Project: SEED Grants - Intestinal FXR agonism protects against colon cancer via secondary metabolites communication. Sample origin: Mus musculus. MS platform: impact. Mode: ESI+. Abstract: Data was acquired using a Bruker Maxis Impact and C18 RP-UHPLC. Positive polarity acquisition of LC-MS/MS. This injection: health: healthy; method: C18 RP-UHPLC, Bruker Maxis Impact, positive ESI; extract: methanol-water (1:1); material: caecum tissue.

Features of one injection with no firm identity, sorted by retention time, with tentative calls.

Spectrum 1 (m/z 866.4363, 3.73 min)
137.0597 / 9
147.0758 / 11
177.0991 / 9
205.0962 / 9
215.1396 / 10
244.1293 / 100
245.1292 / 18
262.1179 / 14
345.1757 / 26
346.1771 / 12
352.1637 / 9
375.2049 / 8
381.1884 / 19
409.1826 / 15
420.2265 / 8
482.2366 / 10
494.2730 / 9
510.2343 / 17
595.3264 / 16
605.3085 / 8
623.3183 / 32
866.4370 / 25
Small ions: 147.0758 C5H11N2O3+. Formula: undetermined. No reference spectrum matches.

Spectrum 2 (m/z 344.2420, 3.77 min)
91.0550 / 10 <C7H7+>
93.0690 / 11
95.0854 / 11 <C7H11+>
124.1118 / 15 <C8H14N+>
125.0962 / 14 <C8H13O+>
135.0803 / 15 <C9H11O+>
154.1225 / 28 <C9H16NO+>
164.1057 / 13
189.1123 / 13 <C9H17O4+>
235.2023 / 11
241.1295 / 10
262.2149 / 34
272.1957 / 16
273.1783 / 20
280.2245 / 21
285.1097 / 15
290.2103 / 100 <C18H28NO2+ (loss of 3 H2O)>
291.2006 / 27
308.2208 / 44 <C18H30NO3+ (loss of 2 H2O)>
309.2231 / 20
326.2353 / 54
344.2462 / 36 <C18H34NO5+ (precursor)>
Tentative composition C18H34NO5+. Estimated probability 0.76.

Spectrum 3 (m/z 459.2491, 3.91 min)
86.0993 / 15
104.0548 / 7
119.0835 / 6
130.0866 / 7 <C6H12NO2+>
133.0995 / 9
136.0727 / 8
137.0610 / 73
137.0943 / 6
138.0623 / 8
150.0611 / 17
151.1114 / 7 <C10H15O+>
179.0700 / 13 <C10H11O3+>
180.1005 / 17
183.1177 / 6 <C14H15+>
190.1283 / 8
223.0837 / 6
264.1603 / 37 <C15H22NO3+>
265.1612 / 8
281.1851 / 100 <C15H25N2O3+>
282.1907 / 18
457.3174 / 9
459.2465 / 12 <C25H35N2O6+ (precursor)>
Tentative composition C25H35N2O6+. Estimated probability 0.81.
Structure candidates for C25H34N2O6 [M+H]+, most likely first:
- COc1cc(CCC(=O)NCCCCCNC(=O)CCc2ccc(O)c(OC)c2)ccc1O (in silico) 12%
- COc1ccc(CC(=O)NCC(C)(C)CNC(=O)Cc2ccc(OC)c(OC)c2)cc1OC 3%
- something else 85%

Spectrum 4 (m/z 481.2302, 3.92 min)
110.0718 / 51
149.1094 / 12
156.0765 / 98
175.1479 / 10 <C13H19+>
183.1169 / 9 <C14H15+>
191.1613 / 10
229.1528 / 10 <C9H22N2NaO3+>
241.1229 / 10 <C16H17O2+>
254.0807 / 10 <C15H12NO3+>
282.1806 / 14
287.1988 / 10 <C17H28NaO2+>
295.1978 / 11 <C14H28N2NaO3+>
349.2029 / 10 <C20H29O5+>
358.6743 / 10
367.1057 / 10
395.1980 / 12 <C23H27N2O4+ (loss of C2H7NaO2)>
438.2925 / 43
440.3069 / 13
464.2676 / 12
466.2885 / 25
479.2844 / 9
481.2324 / 100 <C25H34N2NaO6+ (precursor)>
Tentative composition C25H34N2NaO6+. This ion alone may not settle the call. Estimated probability 0.80.

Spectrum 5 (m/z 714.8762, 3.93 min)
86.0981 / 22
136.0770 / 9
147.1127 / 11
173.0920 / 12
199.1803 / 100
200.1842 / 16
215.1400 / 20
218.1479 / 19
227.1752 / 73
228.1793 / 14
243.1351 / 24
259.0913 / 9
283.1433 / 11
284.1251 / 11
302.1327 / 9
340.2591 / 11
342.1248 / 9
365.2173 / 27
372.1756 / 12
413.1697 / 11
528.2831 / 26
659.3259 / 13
Small ions: 173.0920 C7H13N2O3+, 147.1127 C6H15N2O2+. Formula: undetermined. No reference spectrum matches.

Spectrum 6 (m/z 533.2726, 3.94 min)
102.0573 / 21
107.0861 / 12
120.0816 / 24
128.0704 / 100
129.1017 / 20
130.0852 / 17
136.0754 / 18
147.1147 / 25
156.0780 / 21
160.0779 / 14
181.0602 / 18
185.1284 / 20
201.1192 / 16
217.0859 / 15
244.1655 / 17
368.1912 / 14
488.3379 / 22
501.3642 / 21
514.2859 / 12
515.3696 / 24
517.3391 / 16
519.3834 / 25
Small ions: 120.0816 C8H10N+, 107.0861 C8H11+. Formula: undetermined. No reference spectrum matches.

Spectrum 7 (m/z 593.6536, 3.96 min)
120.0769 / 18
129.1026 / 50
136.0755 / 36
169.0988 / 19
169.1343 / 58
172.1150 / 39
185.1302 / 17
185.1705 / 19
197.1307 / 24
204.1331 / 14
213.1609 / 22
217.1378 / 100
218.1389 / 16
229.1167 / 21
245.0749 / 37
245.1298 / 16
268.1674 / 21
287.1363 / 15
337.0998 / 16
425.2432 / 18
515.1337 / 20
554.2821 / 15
Small ions: 169.1343 C9H17N2O+. Formula: undetermined. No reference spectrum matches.

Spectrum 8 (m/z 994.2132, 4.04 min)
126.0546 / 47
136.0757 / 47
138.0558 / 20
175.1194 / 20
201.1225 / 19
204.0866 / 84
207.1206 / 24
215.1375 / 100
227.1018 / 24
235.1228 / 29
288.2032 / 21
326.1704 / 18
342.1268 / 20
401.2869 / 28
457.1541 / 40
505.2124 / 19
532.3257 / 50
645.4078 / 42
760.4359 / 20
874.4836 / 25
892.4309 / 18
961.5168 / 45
Small ions: 138.0558 C7H8NO2+. Formula: undetermined. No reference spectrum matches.

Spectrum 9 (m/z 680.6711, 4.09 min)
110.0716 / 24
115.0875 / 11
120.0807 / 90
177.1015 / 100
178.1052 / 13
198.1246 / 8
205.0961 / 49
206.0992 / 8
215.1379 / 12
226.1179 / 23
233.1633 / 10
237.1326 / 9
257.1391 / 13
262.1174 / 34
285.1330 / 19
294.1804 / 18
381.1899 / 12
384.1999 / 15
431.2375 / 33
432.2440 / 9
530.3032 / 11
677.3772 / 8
Small ions: 120.0807 C8H10N+, 115.0875 C5H11N2O+. Formula: undetermined. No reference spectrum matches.

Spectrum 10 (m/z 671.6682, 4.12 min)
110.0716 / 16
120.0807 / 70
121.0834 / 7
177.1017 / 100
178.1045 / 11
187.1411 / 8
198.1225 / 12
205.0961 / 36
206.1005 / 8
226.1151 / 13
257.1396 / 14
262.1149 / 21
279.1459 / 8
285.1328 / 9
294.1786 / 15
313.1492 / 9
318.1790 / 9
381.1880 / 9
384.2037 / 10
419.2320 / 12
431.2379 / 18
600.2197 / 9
Small ions: 120.0807 C8H10N+. Formula: undetermined. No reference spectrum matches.

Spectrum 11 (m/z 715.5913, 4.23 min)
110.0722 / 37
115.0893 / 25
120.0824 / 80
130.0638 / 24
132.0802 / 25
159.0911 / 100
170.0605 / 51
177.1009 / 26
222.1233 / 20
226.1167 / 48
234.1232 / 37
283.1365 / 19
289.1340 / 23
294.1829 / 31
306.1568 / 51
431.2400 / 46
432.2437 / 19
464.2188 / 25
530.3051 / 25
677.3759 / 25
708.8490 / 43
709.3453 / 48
Small ions: 159.0911 C10H11N2+, 132.0802 C9H10N+. Formula: undetermined. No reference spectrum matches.

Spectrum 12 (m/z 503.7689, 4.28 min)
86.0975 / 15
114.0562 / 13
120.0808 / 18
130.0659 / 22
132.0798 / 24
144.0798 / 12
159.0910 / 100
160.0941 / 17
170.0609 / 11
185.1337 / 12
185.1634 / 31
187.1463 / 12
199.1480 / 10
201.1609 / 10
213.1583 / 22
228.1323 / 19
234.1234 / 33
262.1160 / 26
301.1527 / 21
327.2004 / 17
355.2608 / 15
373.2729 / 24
Small ions: 130.0659 C9H8N+, 120.0808 C8H10N+, 86.0975 C5H12N+. Formula: undetermined. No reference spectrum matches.

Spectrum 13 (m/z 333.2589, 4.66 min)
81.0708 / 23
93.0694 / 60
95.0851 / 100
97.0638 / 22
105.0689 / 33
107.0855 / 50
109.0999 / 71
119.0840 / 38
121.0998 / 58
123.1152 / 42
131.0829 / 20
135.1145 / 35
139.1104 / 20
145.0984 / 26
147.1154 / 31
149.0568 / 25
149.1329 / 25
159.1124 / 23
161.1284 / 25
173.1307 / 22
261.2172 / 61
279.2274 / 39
Mass differences fit 3 H2O to 279.2274. Small ions: 149.1329 C11H17+, 107.0855 C8H11+, 95.0851 C7H11+, 93.0694 C7H9+, 81.0708 C6H9+. Formula: undetermined. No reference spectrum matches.

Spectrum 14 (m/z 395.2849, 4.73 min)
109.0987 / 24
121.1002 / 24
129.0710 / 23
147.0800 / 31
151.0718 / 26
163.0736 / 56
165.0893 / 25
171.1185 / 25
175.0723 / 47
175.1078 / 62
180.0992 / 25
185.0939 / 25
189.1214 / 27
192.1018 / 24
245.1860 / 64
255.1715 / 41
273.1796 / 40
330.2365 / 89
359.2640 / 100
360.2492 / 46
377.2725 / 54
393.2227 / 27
Mass differences fit H2O + NH3 to 360.2492, 2 H2O to 359.2640. Small ions: 129.0710 C10H9+. Formula: undetermined. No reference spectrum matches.

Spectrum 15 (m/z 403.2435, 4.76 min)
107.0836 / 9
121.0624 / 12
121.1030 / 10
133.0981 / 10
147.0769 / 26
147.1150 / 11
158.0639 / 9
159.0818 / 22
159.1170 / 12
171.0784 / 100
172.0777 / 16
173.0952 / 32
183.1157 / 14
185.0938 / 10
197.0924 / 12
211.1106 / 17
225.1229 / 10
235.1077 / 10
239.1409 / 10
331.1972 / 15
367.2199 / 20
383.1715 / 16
Small ions: 159.1170 C12H15+. Formula: undetermined. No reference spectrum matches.
